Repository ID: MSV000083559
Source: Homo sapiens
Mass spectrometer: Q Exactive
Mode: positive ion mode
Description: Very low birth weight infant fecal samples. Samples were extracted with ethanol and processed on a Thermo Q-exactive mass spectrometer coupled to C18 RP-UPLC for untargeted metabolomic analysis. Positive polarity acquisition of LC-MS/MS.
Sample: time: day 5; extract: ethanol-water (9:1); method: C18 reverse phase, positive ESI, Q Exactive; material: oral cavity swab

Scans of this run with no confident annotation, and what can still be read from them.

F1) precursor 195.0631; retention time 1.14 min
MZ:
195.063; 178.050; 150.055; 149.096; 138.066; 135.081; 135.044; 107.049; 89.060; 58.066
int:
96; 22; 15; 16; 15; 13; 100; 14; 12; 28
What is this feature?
Ion formula probably C8H12NaO4+. This scan alone may not settle the call. Confidence 0.77.
Annotated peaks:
89.060 C4H9O2+
107.049 C7H7O+ (CH5NaO3 lost)
135.044 C8H7O2+ (H5NaO2 lost)
195.063 C8H12NaO4+ (precursor)

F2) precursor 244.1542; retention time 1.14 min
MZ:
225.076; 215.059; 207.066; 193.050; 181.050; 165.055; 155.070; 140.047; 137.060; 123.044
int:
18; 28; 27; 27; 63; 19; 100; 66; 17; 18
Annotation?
Likely formula C12H18O4 ([M+NH4]+, ion C12H22NO4+). Much of the strong signal is not assigned to this ion.

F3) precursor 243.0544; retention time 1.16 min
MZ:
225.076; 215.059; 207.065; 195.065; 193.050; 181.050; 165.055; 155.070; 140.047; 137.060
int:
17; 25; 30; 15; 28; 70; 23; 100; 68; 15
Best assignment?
Losses from the precursor: CO to 215.059. Ranked ion formulas (unconfirmed): C10H12ClN2O3+ (score 0.13, explains 78%). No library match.

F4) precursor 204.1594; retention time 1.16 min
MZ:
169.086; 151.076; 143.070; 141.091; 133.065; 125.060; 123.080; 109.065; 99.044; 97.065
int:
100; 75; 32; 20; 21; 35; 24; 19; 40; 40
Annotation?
Ion formula probably C10H22NO3+. Much of the strong signal is not assigned to this ion.

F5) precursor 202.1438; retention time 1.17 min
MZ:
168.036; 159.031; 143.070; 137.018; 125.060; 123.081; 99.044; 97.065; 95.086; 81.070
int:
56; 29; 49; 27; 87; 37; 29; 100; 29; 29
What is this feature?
Likely formula C10H16O3 ([M+NH4]+, ion C10H20NO3+). Confidence 0.80.
Annotated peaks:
81.070 C6H9+
95.086 C7H11+
97.065 C6H9O+
99.044 C5H7O2+
125.060 C7H9O2+ (C3H11NO lost)
143.070 C7H11O3+ (C3H9N lost)

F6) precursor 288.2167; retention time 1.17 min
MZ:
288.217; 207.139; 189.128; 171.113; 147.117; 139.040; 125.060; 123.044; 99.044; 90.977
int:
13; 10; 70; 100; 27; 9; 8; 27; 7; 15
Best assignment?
Ion formula probably C15H30NO4+. Confidence 0.54.
Annotated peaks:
99.044 C5H7O2+
123.044 C7H7O2+
125.060 C7H9O2+
139.040 C7H7O3+
147.117 C11H15+
189.128 C13H17O+ (C2H13NO3 lost)
207.139 C13H19O2+ (C2H11NO2 lost)
288.217 C15H30NO4+ (precursor)

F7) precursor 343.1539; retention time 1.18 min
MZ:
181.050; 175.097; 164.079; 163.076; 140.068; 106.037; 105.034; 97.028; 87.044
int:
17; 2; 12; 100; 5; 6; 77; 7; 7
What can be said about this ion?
Tentatively Di(propylene glycol) dibenzoate, CC(COCC(C)OC(=O)c1ccccc1)OC(=O)c1ccccc1 (C20H22O5, [M+H]+). Likely class: Benzene and substituted derivatives. Confidence 0.60.
Annotated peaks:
87.044 C4H7O2+
97.028 C5H5O2+
105.034 C7H5O+
163.076 C10H11O2+
181.050 C9H9O4+
Chance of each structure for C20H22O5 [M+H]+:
Di(propylene glycol) dibenzoate, CC(COCC(C)OC(=O)c1ccccc1)OC(=O)c1ccccc1, p=0.60
2-(2-benzoyloxypropoxy)propyl benzoate, CC(COC(=O)c1ccccc1)OCC(C)OC(=O)c1ccccc1, p=0.11
3-(3-benzoyloxypropoxy)propyl benzoate, O=C(OCCCOCCCOC(=O)c1ccccc1)c1ccccc1, p=0.10
2-(1-benzoyloxypropan-2-yloxy)propyl benzoate, CC(COC(=O)c1ccccc1)OC(C)COC(=O)c1ccccc1, p=0.09
none of these, p=0.10

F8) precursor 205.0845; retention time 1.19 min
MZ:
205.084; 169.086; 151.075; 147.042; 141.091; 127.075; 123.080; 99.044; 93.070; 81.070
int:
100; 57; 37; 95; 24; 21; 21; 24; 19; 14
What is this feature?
Ion formula probably C10H14NaO3+. This spectrum alone may not be enough to confirm it. Confidence 0.62.
Annotated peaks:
81.070 C6H9+
93.070 C7H9+
99.044 C5H7O2+
127.075 C7H11O2+ (C3H3NaO lost)
141.091 C8H13O2+ (C2HNaO lost)
147.042 C7H8NaO2+ (C3H6O lost)
151.075 C9H11O2+ (CH3NaO lost)
169.086 C9H13O3+ (CHNa lost)
205.084 C10H14NaO3+ (precursor)
